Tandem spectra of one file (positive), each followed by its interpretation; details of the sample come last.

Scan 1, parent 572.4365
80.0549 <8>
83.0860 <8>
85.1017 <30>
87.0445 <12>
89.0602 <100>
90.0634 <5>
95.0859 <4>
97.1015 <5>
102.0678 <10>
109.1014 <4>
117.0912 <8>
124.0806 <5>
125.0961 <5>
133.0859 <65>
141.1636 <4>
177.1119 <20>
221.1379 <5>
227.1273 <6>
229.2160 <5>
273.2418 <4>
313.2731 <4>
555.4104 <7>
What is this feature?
[M+NH4]+ of C28H58O10; a weak lead is CCCCCCCCCCOCCOCCOCCOCCOCCOCCOCCOCCOCCO or something close to it. Likely class: Organooxygen compounds. Confidence 0.54. tR 307 s.
Fragment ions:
83.0860: C6H11+
85.1017: C6H13+
87.0445: C4H7O2+
89.0602: C4H9O2+
95.0859: C7H11+
97.1015: C7H13+
109.1014: C8H13+
117.0912: C6H13O2+
125.0961: C8H13O+
133.0859: C6H13O3+
141.1636: C10H21+
177.1119: C8H17O4+
221.1379: C10H21O5+
227.1273: C12H19O4+
229.2160: C14H29O2+
273.2418: C16H33O3+
313.2731: C19H37O3+
555.4104: C28H59O10+
Possible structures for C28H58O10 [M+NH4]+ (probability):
CCCCCCCCCCOCCOCCOCCOCCOCCOCCOCCOCCOCCO, p=0.54
CC(C)CCCCCCCOCCOCCOCCOCCOCCOCCOCCOCCOCCO, p=0.03
something else, p=0.43

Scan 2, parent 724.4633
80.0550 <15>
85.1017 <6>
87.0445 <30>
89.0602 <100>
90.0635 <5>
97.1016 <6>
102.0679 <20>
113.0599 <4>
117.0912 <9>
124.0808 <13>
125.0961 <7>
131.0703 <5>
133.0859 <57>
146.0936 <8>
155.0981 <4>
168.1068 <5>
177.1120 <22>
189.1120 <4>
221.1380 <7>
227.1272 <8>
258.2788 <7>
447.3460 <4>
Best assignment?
Ion formula probably C32H70NO16+. Confidence 0.59. tR 309 s.
Fragment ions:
85.1017: C6H13+
87.0445: C4H7O2+
89.0602: C4H9O2+
97.1016: C7H13+
113.0599: C6H9O2+
117.0912: C6H13O2+
125.0961: C8H13O+
131.0703: C6H11O3+
133.0859: C6H13O3+
177.1120: C8H17O4+
189.1120: C9H17O4+
221.1380: C10H21O5+
227.1272: C12H19O4+
258.2788: C16H36NO+
Possible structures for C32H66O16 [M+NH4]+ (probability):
OCCOCCOCCOCCOCCOCCOCCOCCCCOCCOCCOCCOCCOCCOCCOCCO (in silico), p=0.11
CCOCCOCCOCCOCCOCCOCCOCCOCCOCCOCCOCCOCCOCCOCCOCCO, p=0.04
something else, p=0.85

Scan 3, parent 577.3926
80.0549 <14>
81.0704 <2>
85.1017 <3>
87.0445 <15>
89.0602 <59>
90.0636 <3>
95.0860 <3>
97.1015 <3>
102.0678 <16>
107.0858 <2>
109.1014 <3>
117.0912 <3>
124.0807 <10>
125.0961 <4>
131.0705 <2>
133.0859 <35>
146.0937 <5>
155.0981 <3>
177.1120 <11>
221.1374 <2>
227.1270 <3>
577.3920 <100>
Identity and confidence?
[M+Na]+ of C28H58O10; a weak lead is CCCCCCCCCCOCCOCCOCCOCCOCCOCCOCCOCCOCCO or something close to it. Likely class: Organooxygen compounds. Another ion of the same compound would help confirm this. Confidence 0.51. tR 310 s.
Fragment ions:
85.1017: C6H13+
87.0445: C4H7O2+
89.0602: C4H9O2+
95.0860: C7H11+
97.1015: C7H13+
109.1014: C8H13+
117.0912: C6H13O2+
125.0961: C8H13O+
133.0859: C6H13O3+
177.1120: C8H17O4+
227.1270: C12H19O4+
577.3920: precursor

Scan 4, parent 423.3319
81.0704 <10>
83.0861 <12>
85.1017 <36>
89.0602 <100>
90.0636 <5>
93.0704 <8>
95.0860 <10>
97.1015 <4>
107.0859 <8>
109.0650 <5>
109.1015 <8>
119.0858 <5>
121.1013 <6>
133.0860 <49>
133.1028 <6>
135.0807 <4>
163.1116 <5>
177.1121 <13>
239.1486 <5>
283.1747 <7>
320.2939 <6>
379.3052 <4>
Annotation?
[M+H]+ of C22H46O7; a weak lead is CCCCCCCCCCOCCOCCOCCOCCOCCOCCO or something close to it. Likely class: Organooxygen compounds. Confidence 0.59. tR 310 s.
Fragment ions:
81.0704: C6H9+
83.0861: C6H11+
85.1017: C6H13+
89.0602: C4H9O2+
93.0704: C7H9+
95.0860: C7H11+
97.1015: C7H13+
107.0859: C8H11+
109.0650: C7H9O+
109.1015: C8H13+
119.0858: C9H11+
121.1013: C9H13+
133.0860: C6H13O3+
135.0807: C9H11O+
163.1116: C11H15O+
177.1121: C8H17O4+
239.1486: C10H23O6+
283.1747: C12H27O7+
379.3052: C20H43O6+
Possible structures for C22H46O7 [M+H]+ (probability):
CCCCCCCCCCOCCOCCOCCOCCOCCOCCO, p=0.59
CCCCCC(CCC)COCCOCCOCCOCCOCCOCCO, p=0.05
something else, p=0.36

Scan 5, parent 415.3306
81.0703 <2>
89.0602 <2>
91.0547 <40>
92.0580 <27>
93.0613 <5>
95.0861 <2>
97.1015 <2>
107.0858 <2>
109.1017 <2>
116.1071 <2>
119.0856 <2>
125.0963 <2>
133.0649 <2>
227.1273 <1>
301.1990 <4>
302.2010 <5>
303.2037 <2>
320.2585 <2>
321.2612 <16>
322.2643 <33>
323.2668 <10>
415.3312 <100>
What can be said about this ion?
Small ions: 125.0963 C8H13O+, 119.0856 C9H11+, 97.1015 C7H13+, 91.0547 C7H7+. Candidate ion formulas, none certain: C26H43N2O2+ (69% of fragment height). tR 312 s.

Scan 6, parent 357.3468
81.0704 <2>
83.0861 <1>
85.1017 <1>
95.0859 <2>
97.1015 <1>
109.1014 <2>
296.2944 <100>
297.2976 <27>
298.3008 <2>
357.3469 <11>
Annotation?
[M+H]+ of C21H44N2O2; a weak lead is 3-(hexadecanoylamino)-N,N-dimethylpropan-1-amine oxide, CCCCCCCCCCCCCCCC(=O)NCCC[N+](C)(C)[O-] or something close to it. Likely class: Fatty Acyls. Confidence 0.63. tR 316 s.
Fragment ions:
296.2944: C19H38NO+
357.3469: precursor
Possible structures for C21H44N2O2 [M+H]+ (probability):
3-(hexadecanoylamino)-N,N-dimethylpropan-1-amine oxide, CCCCCCCCCCCCCCCC(=O)NCCC[N+](C)(C)[O-], p=0.63
something else, p=0.37

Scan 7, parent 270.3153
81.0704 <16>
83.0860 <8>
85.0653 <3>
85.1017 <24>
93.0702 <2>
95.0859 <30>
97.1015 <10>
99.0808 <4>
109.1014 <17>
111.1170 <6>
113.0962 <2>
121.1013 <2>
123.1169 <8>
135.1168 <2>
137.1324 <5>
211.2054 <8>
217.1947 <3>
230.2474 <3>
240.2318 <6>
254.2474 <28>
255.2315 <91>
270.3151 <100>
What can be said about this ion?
The ion is C18H40N+. A better scan would help confirm this. tR 317 s.

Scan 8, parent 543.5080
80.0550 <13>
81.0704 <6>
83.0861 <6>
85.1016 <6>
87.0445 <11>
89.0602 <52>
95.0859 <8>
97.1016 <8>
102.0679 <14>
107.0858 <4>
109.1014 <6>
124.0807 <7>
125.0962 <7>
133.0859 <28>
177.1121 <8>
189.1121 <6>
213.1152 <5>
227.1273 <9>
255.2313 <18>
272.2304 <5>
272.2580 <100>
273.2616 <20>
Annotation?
The ion at 272.2580 would be the monomer if this is a proton-bound dimer. Small ions: 133.0859 C6H13O3+, 125.0962 C8H13O+, 109.1014 C8H13+, 97.1016 C7H13+, 95.0859 C7H11+, 89.0602 C4H9O2+, 87.0445 C4H7O2+, 85.1016 C6H13+, 83.0861 C6H11+, 81.0704 C6H9+. tR 320 s.

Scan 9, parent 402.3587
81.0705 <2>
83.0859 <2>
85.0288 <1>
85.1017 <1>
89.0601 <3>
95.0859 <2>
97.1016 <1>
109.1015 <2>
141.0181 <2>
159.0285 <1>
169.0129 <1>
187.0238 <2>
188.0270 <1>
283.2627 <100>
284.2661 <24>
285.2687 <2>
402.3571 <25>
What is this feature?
[M]+ of C23H48NO4; a weak lead is 2-hexadecanoyloxyethyl-bis(2-hydroxyethyl)-methylazanium, CCCCCCCCCCCCCCCC(=O)OCC[N+](C)(CCO)CCO or something close to it. Confidence 0.70. tR 322 s.
Fragment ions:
283.2627: C18H35O2+
402.3571: precursor
Possible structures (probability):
2-hexadecanoyloxyethyl-bis(2-hydroxyethyl)-methylazanium, CCCCCCCCCCCCCCCC(=O)OCC[N+](C)(CCO)CCO as [M]+, p=0.70
2-[2-[2-(methylamino)ethoxy]ethoxy]ethyl hexadecanoate, CCCCCCCCCCCCCCCC(=O)OCCOCCOCCNC as [M+H]+, p=0.03
something else, p=0.27

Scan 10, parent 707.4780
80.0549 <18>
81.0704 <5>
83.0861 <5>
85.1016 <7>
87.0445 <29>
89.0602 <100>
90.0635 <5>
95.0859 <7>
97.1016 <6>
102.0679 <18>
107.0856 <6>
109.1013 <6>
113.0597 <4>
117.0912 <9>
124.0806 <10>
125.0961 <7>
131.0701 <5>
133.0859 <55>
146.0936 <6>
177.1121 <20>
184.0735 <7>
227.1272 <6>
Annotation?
Small ions: 125.0961 C8H13O+, 117.0912 C6H13O2+, 109.1013 C8H13+, 107.0856 C8H11+, 97.1016 C7H13+, 95.0859 C7H11+, 89.0602 C4H9O2+, 87.0445 C4H7O2+, 85.1016 C6H13+, 81.0704 C6H9+. tR 327 s.

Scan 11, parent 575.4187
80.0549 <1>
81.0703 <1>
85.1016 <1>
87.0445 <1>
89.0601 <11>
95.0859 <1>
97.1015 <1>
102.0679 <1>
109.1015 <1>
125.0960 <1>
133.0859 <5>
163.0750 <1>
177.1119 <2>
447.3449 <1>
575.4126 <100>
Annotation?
Small ions: 133.0859 C6H13O3+, 109.1015 C8H13+, 97.1015 C7H13+, 95.0859 C7H11+, 89.0601 C4H9O2+, 87.0445 C4H7O2+, 85.1016 C6H13+, 81.0703 C6H9+. tR 330 s.

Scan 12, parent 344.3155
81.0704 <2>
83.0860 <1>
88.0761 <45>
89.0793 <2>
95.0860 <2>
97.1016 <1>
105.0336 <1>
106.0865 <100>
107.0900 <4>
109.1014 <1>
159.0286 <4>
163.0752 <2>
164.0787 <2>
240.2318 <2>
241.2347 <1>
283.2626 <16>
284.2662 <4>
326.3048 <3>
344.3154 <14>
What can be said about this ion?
[M+H]+ of C20H41NO3; probably N,N-bis(2-hydroxyethyl)hexadecanamide, CCCCCCCCCCCCCCCC(=O)N(CCO)CCO or a near isomer. Likely class: Fatty Acyls. Confidence 0.78. tR 333 s.
Fragment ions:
88.0761: C4H10NO+
106.0865: C4H12NO2+
283.2626: C18H35O2+
344.3154: precursor
Possible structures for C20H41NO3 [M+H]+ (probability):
N,N-bis(2-hydroxyethyl)hexadecanamide, CCCCCCCCCCCCCCCC(=O)N(CCO)CCO, p=0.78
something else, p=0.22

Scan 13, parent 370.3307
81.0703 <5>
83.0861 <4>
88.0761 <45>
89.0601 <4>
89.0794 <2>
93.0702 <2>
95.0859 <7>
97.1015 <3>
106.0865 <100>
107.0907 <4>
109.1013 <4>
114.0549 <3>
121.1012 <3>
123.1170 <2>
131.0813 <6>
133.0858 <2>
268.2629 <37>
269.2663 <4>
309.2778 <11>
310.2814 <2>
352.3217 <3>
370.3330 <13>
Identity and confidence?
Probably FA 18:1 amide of diethanolamine, C22H43NO3, as [M+H]+. Confidence 0.90. tR 337 s.
Fragment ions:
81.0703: C6H9+
88.0761: C4H10NO+
95.0859: C7H11+
106.0865: C4H12NO2+
109.1013: C8H13+
268.2629: C17H34NO+
309.2778: C20H37O2+
370.3330: precursor

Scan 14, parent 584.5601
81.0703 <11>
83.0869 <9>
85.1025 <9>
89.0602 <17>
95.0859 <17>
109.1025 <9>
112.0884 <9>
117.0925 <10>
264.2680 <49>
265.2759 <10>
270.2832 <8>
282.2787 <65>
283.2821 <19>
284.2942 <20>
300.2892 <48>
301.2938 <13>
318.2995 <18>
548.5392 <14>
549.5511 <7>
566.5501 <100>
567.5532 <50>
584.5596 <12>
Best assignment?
Likely formula C36H73NO4 ([M+H]+, ion C36H74NO4+). Confidence 0.97. tR 384 s.
Fragment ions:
81.0703: C6H9+
95.0859: C7H11+
264.2680: C18H34N+
282.2787: C18H36NO+
284.2942: C18H38NO+
300.2892: C18H38NO2+
318.2995: C18H40NO3+
548.5392: C36H70NO2+
566.5501: C36H72NO3+
584.5596: precursor

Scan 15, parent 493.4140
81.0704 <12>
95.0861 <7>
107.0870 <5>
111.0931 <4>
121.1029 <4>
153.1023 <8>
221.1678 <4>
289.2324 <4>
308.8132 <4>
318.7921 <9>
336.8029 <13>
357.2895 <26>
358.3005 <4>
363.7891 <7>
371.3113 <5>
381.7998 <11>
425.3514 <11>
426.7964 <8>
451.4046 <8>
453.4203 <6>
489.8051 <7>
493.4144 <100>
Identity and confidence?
Losses from the precursor: C2H2O to 451.4046, C5H8 to 425.3514. Small ions: 153.1023 C8H13N2O+, 95.0861 C7H11+, 81.0704 C6H9+. tR 408 s.

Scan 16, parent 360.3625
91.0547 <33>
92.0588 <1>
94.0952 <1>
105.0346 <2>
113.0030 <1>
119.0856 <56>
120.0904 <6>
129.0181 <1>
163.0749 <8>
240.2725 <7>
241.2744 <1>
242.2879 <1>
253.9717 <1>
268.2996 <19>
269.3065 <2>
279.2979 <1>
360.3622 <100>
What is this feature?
[M]+ of C25H46N; probably Cetalkonium, CCCCCCCCCCCCCCCC[N+](C)(C)Cc1ccccc1 or a near isomer. Likely class: Benzene and substituted derivatives. A better scan would help confirm this. Confidence 0.90. tR 444 s.
Fragment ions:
91.0547: C7H7+
119.0856: C9H11+
268.2996: C18H38N+
360.3622: precursor
Possible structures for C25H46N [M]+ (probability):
Cetalkonium, CCCCCCCCCCCCCCCC[N+](C)(C)Cc1ccccc1, p=0.90
something else, p=0.10

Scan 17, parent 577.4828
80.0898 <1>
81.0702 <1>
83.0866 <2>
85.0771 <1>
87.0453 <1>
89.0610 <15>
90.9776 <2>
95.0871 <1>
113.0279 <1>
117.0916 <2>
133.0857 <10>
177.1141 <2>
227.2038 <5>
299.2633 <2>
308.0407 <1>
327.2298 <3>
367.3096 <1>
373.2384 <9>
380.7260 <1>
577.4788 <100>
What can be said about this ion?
Small ions: 117.0916 C6H13O2+, 81.0702 C6H9+. tR 446 s.

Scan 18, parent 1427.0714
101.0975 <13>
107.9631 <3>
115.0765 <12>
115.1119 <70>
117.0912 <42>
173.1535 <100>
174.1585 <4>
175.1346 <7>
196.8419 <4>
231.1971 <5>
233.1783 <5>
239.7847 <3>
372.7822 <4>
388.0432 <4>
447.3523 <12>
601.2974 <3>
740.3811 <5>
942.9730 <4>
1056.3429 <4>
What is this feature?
Small ions: 117.0912 C6H13O2+, 115.1119 C7H15O+. tR 453 s.

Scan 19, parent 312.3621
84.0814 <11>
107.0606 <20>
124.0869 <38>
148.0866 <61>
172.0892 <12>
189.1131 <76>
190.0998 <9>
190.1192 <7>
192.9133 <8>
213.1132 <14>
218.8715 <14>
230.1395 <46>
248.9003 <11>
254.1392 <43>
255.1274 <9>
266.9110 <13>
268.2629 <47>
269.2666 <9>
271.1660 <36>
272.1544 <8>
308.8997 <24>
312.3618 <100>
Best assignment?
Small ions: 107.0606 C6H7N2+, 84.0814 C5H10N+. tR 469 s.

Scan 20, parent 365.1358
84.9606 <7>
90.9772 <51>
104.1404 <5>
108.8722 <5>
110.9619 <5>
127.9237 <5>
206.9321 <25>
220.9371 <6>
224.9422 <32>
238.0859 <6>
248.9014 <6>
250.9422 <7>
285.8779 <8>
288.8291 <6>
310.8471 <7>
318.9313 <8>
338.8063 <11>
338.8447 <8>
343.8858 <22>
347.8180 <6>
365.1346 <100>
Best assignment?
Ion formula probably C20H22NaO5+. Another ion of the same compound would help confirm this. Much of the strong signal is not assigned to this ion. tR 479 s.

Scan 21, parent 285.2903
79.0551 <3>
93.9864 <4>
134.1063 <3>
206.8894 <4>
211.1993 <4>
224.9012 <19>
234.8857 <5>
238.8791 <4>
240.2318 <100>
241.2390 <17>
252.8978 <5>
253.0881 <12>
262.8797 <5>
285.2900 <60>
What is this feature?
Likely formula C17H36N2O ([M+H]+, ion C17H37N2O+). Confidence 0.85. tR 492 s.
Fragment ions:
240.2318: C15H30NO+
285.2900: precursor
Possible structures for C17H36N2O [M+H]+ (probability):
N-[3-(Dimethylamino)propyl]dodecanamide, CCCCCCCCCCCC(=O)NCCCN(C)C, p=0.30
N-[2-(dimethylamino)ethyl]tridecanamide, CCCCCCCCCCCCC(=O)NCCN(C)C, p=0.04
something else, p=0.66

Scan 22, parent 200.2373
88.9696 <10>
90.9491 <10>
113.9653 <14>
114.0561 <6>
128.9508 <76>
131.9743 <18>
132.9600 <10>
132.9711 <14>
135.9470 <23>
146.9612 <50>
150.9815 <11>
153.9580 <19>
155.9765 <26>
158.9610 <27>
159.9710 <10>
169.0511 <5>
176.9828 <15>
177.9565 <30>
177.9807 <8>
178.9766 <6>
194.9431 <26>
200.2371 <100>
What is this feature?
Likely inorganic or metal-containing ion. Confidence 0.80. tR 513 s.

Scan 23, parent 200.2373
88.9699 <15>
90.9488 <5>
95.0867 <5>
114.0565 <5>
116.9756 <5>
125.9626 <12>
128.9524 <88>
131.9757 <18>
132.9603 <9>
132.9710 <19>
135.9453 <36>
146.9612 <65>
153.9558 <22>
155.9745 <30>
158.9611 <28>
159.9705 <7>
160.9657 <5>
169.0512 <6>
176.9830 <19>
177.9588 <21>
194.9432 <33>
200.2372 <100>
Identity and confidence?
Likely inorganic or metal-containing ion. Confidence 0.80. tR 540 s.

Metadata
Organism or sample type: Homo sapiens
Mass spectrometer: Q Exactive
Study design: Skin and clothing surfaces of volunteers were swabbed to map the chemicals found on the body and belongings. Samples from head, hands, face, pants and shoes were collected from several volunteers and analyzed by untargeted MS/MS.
Preparation in this study: Prewashed swabs wetted with 50% ethanol; extracts analyzed by data dependent LC-MS/MS on a Q Exactive.
This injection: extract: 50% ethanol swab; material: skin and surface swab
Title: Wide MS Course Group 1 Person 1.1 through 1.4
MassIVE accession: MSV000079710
